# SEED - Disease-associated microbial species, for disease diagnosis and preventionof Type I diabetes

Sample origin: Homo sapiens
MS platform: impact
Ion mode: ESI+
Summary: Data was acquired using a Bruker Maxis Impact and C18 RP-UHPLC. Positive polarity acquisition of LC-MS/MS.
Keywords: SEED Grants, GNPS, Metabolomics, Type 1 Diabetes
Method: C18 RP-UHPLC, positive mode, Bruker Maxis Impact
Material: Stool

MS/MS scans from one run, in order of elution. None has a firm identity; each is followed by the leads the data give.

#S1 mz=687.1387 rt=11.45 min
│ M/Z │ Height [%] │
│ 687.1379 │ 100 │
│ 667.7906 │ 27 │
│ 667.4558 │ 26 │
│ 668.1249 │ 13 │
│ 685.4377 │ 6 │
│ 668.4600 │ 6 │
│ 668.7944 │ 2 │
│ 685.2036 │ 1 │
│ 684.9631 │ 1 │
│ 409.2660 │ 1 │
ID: Reads as inorganic or metal-containing ion. A better scan would help confirm this. Confidence 0.77.

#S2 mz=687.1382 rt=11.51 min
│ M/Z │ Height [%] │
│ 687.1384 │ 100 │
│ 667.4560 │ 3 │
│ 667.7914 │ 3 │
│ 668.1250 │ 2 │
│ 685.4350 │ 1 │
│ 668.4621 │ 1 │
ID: Reads as inorganic or metal-containing ion. A better scan would help confirm this. Confidence 0.77.

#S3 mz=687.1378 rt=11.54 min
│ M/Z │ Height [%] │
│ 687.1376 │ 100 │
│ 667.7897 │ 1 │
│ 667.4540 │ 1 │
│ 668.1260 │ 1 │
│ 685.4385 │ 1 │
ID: Reads as inorganic or metal-containing ion. A better scan would help confirm this. Confidence 0.78.

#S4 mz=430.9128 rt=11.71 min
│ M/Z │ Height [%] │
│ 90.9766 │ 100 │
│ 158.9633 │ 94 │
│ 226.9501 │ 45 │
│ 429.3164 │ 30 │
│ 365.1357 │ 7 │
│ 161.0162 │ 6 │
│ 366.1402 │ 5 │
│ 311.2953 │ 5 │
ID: Likely salt cluster ion: C6H6O12Na7+. Confidence 0.84.

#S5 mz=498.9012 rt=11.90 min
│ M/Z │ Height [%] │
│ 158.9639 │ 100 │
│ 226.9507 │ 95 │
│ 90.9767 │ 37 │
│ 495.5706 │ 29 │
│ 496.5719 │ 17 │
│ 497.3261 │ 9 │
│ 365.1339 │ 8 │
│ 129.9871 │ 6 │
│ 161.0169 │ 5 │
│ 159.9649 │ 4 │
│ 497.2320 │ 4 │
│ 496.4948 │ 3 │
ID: Reads as inorganic or metal-containing ion. Confidence 0.80.

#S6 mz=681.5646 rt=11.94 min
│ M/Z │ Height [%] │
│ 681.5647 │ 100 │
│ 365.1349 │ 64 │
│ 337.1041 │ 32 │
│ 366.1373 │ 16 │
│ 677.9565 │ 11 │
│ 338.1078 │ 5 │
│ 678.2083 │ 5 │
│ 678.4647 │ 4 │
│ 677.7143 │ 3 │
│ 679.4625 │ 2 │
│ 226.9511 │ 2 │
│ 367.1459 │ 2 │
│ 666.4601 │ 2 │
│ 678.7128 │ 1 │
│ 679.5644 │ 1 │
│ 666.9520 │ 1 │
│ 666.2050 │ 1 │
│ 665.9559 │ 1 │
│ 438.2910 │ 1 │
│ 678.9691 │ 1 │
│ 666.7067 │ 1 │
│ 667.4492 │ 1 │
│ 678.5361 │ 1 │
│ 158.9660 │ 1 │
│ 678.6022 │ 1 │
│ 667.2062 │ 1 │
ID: Formula candidates: C48H73O2+ (52% of fragment height). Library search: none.

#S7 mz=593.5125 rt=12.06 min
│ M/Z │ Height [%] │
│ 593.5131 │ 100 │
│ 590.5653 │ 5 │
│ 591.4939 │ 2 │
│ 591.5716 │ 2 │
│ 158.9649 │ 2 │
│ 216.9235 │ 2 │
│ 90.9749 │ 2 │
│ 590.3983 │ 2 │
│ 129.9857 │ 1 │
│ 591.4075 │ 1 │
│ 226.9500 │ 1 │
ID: Reads as inorganic or metal-containing ion. Confidence 0.80.

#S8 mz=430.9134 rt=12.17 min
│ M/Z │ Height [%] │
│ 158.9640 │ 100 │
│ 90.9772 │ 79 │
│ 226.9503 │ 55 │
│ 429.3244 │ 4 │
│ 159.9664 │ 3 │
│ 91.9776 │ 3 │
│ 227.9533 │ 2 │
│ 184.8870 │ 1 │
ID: Reads as inorganic or metal-containing ion. Confidence 0.80.
